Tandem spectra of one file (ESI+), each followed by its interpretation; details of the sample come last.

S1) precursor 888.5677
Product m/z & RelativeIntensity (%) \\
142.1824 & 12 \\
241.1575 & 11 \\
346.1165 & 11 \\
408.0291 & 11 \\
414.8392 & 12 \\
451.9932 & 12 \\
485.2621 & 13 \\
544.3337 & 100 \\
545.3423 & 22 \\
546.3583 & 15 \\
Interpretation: No confident match or formula. Observed at 7.0 min.

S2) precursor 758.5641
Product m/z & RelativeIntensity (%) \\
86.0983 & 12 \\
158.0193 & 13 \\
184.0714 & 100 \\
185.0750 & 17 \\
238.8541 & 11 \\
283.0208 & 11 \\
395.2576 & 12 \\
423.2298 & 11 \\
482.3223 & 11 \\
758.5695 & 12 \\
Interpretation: Tentative composition C42H81NO8P+. This scan alone may not settle the call. Observed at 7.4 min.

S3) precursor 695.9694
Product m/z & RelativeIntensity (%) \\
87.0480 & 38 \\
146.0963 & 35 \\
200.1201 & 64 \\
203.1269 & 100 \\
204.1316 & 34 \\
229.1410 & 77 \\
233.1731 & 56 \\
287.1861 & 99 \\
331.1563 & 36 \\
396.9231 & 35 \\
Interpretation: By mass alone: 146.0963 C10H12N+. Observed at 9.9 min.

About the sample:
Source: Mus musculus
Instrument: maXis
Preparation in this study: Tissue and swab extracts in ethanol-water (9:1) or methanol-water (1:1) with sulfa drug internal standards; reverse phase C18 LC-MS, ESI positive, maXis impact HD QTOF.
Method: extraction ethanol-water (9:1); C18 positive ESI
Genotype: specific pathogen free
Sex: female
Health: healthy
Extract: ethanol-water (9:1)
Dataset: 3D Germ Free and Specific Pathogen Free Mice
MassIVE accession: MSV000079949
